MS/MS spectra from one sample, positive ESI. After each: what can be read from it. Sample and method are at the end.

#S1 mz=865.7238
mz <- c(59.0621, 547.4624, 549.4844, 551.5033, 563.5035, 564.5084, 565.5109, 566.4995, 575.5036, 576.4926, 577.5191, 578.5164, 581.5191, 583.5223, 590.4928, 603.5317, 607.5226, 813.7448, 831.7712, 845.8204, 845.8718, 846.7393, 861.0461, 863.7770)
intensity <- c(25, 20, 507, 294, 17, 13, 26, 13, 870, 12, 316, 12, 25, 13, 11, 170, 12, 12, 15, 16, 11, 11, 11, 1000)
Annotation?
The ion is C54H98NaO6+. Class: Glycerolipids. Another ion of the same compound would help confirm this. Estimated probability 0.95. tR 10.3 min.

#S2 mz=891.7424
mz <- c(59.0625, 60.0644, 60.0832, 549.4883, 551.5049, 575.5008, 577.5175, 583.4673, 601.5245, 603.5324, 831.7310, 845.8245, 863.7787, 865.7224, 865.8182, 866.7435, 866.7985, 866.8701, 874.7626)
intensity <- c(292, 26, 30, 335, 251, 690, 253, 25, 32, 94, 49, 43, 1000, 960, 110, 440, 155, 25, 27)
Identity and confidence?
The ion is C56H100NaO6+. Class: Glycerolipids. Another ion of the same compound would help confirm this. Estimated probability 0.96. tR 10.3 min.
Assigned peaks: m/z 551.5049 C35H67O4+

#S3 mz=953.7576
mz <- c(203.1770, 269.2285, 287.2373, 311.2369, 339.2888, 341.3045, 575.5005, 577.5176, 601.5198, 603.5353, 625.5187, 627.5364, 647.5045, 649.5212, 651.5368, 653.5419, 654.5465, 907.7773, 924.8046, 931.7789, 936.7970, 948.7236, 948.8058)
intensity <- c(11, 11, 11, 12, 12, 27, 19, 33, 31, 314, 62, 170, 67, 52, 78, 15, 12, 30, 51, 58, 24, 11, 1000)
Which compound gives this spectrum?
Ion formula probably C61H102NaO6+. tR 10.3 min.

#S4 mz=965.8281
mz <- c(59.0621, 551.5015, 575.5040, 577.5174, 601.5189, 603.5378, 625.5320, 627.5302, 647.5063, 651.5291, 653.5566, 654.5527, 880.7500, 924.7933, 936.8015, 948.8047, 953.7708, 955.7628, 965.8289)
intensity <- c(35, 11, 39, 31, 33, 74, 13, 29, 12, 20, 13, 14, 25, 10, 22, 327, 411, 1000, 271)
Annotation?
The ion is C61H109N2O6+. Another ion of the same compound would help confirm this. Some main peaks are unassigned, so the spectrum may be mixed. tR 10.3 min.

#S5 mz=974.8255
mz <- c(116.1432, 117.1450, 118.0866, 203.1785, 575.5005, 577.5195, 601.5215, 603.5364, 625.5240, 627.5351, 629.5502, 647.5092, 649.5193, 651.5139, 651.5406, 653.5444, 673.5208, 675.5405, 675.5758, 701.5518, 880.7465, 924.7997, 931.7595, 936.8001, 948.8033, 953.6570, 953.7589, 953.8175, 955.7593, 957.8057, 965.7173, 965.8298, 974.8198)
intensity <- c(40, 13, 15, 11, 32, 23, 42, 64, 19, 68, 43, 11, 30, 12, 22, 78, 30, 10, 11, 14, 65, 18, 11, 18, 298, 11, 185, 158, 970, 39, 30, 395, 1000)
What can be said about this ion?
Ion formula probably C63H108NO6+. This scan alone may not settle the call. Some main peaks are unassigned, so the spectrum may be mixed. tR 10.3 min.

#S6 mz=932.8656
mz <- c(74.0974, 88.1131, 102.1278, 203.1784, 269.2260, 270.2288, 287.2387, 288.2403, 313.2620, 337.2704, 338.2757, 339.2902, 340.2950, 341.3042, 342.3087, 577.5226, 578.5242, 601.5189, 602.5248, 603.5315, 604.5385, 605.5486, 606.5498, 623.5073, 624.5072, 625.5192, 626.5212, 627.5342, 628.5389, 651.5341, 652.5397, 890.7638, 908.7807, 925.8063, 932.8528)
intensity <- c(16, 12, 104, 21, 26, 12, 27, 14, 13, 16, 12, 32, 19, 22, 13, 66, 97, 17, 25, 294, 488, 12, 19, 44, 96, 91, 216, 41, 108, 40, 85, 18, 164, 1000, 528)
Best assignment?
Ion formula probably C59H114NO6+. This scan alone may not settle the call. Some main peaks are unassigned, so the spectrum may be mixed. tR 10.4 min.

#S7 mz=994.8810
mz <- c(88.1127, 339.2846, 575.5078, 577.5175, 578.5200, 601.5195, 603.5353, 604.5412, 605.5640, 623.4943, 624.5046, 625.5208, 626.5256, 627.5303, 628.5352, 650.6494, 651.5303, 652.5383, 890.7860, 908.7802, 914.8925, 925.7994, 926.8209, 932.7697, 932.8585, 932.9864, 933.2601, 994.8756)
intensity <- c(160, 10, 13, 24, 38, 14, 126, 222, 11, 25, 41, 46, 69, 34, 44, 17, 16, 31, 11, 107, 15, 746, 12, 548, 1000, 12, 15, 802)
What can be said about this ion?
Ion formula probably C64H116NO6+. tR 10.4 min.

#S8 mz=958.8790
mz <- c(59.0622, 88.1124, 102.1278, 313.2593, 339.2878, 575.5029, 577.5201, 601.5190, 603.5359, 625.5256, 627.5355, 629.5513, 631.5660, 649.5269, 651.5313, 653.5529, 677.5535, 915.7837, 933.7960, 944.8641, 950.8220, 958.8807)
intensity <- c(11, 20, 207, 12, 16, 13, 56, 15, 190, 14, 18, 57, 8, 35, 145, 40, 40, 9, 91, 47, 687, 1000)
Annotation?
Ion formula probably C61H116NO6+. tR 10.4 min.

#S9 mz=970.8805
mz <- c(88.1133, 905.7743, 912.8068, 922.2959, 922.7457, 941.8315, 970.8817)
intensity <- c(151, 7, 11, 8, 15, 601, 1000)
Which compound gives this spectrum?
Ion formula probably C62H116NO6+. This scan alone may not settle the call. tR 10.5 min.

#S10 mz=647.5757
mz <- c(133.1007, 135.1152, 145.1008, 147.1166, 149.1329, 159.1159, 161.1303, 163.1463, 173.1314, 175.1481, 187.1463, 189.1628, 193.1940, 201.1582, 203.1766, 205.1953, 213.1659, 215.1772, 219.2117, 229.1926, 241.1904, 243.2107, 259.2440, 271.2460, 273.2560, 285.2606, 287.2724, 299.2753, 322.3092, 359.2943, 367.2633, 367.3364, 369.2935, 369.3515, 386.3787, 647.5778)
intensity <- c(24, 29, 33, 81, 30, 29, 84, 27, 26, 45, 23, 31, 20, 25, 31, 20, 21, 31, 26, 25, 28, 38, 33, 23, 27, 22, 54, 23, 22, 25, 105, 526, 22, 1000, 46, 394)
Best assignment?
Probably CE 18:3, C45H74O2, as [M+H]+. Estimated probability 0.88. tR 10.5 min.
Assigned peaks: m/z 147.1166 C11H15+ | m/z 175.1481 C13H19+ | m/z 287.2724 C21H35+ | m/z 367.2633 C25H35O2+ | m/z 367.3364 C27H43+ | m/z 369.3515 C27H45+ | m/z 647.5778 precursor

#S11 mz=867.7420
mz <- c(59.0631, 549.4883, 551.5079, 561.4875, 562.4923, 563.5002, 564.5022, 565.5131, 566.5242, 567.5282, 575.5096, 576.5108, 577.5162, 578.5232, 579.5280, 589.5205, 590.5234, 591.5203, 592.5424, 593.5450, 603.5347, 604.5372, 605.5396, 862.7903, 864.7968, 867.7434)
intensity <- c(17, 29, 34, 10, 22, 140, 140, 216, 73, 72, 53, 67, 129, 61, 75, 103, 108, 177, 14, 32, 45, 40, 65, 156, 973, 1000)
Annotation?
The ion is C54H100NaO6+. Another ion of the same compound would help confirm this. tR 10.5 min.

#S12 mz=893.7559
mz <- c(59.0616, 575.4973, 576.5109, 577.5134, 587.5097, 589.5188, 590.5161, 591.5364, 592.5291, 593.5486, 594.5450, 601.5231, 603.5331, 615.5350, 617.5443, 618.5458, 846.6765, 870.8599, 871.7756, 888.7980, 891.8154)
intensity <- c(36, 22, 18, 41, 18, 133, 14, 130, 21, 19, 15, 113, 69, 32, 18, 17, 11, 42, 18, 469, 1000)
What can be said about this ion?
The ion is C56H102NaO6+. Another ion of the same compound would help confirm this. Some main peaks are unassigned, so the spectrum may be mixed. tR 10.5 min.

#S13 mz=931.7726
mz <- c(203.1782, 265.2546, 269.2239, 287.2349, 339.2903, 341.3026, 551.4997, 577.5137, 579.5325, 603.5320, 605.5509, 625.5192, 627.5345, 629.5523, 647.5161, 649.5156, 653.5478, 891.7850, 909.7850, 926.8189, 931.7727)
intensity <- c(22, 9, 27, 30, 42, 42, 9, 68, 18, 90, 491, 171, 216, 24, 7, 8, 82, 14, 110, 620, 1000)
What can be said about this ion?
Ion formula probably C59H104NaO6+. Class: Glycerolipids. Estimated probability 0.67. tR 10.5 min.
Assigned peaks: m/z 339.2903 C21H39O3+ | m/z 341.3026 C21H41O3+ | m/z 577.5137 C35H70NaO4+ | m/z 931.7727 precursor

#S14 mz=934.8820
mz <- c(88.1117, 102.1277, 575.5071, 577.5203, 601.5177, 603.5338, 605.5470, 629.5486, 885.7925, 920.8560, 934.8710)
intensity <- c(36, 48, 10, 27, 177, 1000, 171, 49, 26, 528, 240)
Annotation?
The ion is C59H116NO6+. tR 10.6 min.

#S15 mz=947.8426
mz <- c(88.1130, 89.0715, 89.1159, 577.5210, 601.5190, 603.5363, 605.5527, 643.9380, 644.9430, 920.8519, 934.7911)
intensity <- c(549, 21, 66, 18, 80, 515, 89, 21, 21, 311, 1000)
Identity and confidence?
Ion formula probably C63H111O5+. tR 10.6 min.

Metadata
Method: QTOF positive mode
Run type: pooled QC
Project: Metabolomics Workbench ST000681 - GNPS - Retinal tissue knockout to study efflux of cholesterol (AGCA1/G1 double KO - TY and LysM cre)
